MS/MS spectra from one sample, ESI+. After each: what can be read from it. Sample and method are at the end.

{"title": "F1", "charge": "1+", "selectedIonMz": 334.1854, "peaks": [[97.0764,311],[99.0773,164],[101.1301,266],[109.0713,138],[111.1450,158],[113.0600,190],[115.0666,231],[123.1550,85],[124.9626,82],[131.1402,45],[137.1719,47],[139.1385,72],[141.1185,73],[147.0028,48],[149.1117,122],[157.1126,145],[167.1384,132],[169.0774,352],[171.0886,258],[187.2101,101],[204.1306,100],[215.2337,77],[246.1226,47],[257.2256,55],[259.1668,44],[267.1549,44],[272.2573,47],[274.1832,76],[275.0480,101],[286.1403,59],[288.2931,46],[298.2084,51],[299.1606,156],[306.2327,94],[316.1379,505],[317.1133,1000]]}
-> Ion formula C15H28NO7+; adduct and structure open. A better scan would help confirm this. Some main peaks are unassigned, so the spectrum may be mixed. RT = 2.9 min

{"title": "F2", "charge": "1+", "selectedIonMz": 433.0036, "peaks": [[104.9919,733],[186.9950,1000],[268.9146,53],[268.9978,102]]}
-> Probably not a sample metabolite as such: salt cluster ion, C10H15O10Na6+. Confidence 0.87. RT = 2.8 min

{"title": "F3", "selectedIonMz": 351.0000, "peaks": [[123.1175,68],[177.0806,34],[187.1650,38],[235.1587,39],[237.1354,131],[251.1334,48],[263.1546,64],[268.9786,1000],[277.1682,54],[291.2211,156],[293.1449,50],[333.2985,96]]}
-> Probably not a sample metabolite as such: salt cluster ion, C8H12O8Na5+. A better scan would help confirm this. Confidence 0.86. RT = 2.6 min

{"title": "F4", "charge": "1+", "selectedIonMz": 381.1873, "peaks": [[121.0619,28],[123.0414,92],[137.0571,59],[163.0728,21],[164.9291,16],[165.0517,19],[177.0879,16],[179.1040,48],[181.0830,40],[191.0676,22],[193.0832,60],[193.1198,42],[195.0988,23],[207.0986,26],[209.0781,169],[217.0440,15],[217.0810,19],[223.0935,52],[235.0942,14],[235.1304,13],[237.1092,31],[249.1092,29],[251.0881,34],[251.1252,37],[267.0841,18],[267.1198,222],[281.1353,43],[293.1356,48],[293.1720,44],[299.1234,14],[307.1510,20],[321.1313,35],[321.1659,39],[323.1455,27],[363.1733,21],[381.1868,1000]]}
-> Ion C18H30NaO7+, likely [M+Na]+ of C18H30O7; structure open. Confidence 0.86. RT = 2.9 min.
Peaks: 121.0619 C6H10NaO+; 123.0414 C5H8NaO2+; 137.0571 C6H10NaO2+; 163.0728 C8H12NaO2+; 165.0517 C7H10NaO3+; 177.0879 C9H14NaO2+; 179.1040 C9H16NaO2+; 181.0830 C8H14NaO3+; 191.0676 C9H12NaO3+; 193.0832 C9H14NaO3+; 193.1198 C10H18NaO2+; 195.0988 C9H16NaO3+; 207.0986 C10H16NaO3+; 209.0781 C9H14NaO4+; 223.0935 C10H16NaO4+; 235.0942 C11H16NaO4+; 235.1304 C12H20NaO3+; 237.1092 C11H18NaO4+; 249.1092 C12H18NaO4+; 251.0881 C11H16NaO5+; 251.1252 C12H20NaO4+; 267.0841 C11H16NaO6+; 267.1198 C12H20NaO5+; 281.1353 C13H22NaO5+; 293.1356 C14H22NaO5+ loss of C4H8O2; 293.1720 C15H26NaO4+ loss of C3H4O3; 307.1510 C15H24NaO5+ loss of C3H6O2; 321.1313 C15H22NaO6+ loss of C3H8O; 321.1659 C16H26NaO5+ loss of C2H4O2; 323.1455 C15H24NaO6+ loss of C3H6O; 381.1868 C18H30NaO7+ precursor

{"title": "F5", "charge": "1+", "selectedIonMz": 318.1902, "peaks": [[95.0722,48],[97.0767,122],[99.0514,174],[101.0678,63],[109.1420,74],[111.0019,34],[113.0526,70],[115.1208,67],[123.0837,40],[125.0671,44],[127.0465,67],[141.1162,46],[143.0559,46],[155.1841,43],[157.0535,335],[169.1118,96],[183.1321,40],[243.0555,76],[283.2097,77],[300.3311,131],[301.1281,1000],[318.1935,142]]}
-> Ion formula C15H28NO6+; adduct and structure open. A better scan would help confirm this. Some main peaks are unassigned, so the spectrum may be mixed. RT = 2.9 min

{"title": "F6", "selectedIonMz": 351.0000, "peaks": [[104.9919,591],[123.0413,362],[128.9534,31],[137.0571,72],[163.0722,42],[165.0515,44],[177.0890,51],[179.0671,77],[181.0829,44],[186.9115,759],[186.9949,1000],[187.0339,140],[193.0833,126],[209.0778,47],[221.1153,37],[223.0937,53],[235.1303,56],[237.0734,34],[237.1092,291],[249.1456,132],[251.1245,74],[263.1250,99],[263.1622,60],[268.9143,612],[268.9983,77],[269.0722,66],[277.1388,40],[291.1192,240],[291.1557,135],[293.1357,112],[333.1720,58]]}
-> Probably not a sample metabolite as such: salt cluster ion, C8H12O8Na5+. A better scan would help confirm this. Confidence 0.95. RT = 2.8 min

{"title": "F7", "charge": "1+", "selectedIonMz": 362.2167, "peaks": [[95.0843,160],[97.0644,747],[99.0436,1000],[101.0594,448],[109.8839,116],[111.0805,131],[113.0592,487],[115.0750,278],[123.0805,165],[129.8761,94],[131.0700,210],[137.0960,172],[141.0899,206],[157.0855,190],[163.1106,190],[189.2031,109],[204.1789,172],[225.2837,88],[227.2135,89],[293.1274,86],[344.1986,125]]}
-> Ion C17H32NO7+, likely [M+NH4]+ of C17H28O7; structure open. Confidence 0.78. RT = 2.9 min.
Peaks: 95.0843 C7H11+; 97.0644 C6H9O+; 99.0436 C5H7O2+; 101.0594 C5H9O2+; 111.0805 C7H11O+; 113.0592 C6H9O2+; 115.0750 C6H11O2+; 123.0805 C8H11O+; 131.0700 C6H11O3+; 137.0960 C9H13O+; 141.0899 C8H13O2+; 157.0855 C8H13O3+; 163.1106 C11H15O+

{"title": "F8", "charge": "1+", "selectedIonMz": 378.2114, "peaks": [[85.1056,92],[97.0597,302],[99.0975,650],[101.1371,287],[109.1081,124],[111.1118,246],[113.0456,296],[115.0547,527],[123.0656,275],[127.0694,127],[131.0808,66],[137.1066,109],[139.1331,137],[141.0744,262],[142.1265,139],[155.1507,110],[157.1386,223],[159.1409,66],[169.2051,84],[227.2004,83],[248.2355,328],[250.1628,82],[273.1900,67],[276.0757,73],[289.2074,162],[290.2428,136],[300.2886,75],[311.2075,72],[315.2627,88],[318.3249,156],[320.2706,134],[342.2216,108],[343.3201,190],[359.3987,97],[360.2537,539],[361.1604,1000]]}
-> By mass alone: 137.1066 C8H13N2+, 131.0808 C5H11N2O2+. Formula: undetermined. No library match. RT = 2.9 min

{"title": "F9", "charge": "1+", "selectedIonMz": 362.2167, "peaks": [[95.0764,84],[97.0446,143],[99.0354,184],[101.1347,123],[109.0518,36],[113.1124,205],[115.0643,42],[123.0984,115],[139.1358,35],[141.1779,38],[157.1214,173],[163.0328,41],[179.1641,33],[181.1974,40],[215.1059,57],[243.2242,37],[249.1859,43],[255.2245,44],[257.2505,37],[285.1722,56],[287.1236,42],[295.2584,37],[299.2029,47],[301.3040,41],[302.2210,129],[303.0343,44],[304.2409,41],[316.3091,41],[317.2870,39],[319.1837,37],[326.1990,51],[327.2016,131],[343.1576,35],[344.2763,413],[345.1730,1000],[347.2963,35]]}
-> Ion formula C17H32NO7+; adduct and structure open. A better scan would help confirm this. RT = 2.9 min

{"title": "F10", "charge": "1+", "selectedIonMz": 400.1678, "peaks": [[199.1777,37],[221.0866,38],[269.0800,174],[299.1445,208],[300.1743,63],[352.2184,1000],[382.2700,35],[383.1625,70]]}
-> Ion formula C21H26N3O3S+; adduct and structure open. A better scan would help confirm this. RT = 3.0 min

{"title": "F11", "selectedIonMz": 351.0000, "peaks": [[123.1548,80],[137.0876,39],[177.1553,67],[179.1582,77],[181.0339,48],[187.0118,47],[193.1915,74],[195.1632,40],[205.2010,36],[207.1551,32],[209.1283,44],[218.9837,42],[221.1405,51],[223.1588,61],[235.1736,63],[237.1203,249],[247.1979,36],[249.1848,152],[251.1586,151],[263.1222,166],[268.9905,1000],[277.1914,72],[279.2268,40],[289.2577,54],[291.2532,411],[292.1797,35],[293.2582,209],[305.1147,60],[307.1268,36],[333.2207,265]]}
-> Probably not a sample metabolite as such: salt cluster ion, C8H12O8Na5+. A better scan would help confirm this. Confidence 0.95. RT = 2.8 min

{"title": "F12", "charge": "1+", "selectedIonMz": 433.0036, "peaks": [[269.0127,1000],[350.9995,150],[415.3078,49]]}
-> Probably not a sample metabolite as such: salt cluster ion, C10H15O10Na6+. A better scan would help confirm this. Confidence 0.85. RT = 2.8 min

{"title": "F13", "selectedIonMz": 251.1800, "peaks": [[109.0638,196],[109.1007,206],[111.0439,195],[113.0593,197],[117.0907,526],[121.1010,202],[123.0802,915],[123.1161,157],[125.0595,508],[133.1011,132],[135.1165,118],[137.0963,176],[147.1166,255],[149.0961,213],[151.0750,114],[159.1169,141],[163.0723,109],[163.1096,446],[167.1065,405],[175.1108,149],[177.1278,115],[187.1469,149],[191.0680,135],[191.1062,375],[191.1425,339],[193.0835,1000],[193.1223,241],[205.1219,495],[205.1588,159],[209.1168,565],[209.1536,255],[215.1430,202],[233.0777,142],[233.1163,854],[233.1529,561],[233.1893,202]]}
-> By mass alone: 159.1169 C12H15+, 147.1166 C11H15+, 133.1011 C10H13+, 121.1010 C9H13+, 117.0907 C6H13O2+. Formula: undetermined. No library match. RT = 2.9 min

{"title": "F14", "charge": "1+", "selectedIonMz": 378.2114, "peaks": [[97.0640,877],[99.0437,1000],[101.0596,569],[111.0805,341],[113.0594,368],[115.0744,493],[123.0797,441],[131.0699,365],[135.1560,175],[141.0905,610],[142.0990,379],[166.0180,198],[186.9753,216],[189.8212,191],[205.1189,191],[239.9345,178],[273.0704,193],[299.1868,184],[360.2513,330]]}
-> Tentative formulas, best first: C17H32NO8+ 0.64. If right, neutral C17H28O8, [M+NH4]+. Assuming C17H32NO8+: assigned ions: 141.0905 C8H13O2+, 131.0699 C6H11O3+, 123.0797 C8H11O+, 115.0744 C6H11O2+, 113.0594 C6H9O2+, 111.0805 C7H11O+, 101.0596 C5H9O2+, 99.0437 C5H7O2+, 97.0640 C6H9O+. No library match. RT = 2.9 min

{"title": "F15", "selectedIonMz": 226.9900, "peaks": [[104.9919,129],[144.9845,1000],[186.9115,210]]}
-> Likely inorganic or metal-containing ion. Confidence 0.80. RT = 2.7 min

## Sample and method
MS platform: LTQ Velos ETD
Run type: pooled QC
Method: LC-MS/MS lipidomics positive mode
Title: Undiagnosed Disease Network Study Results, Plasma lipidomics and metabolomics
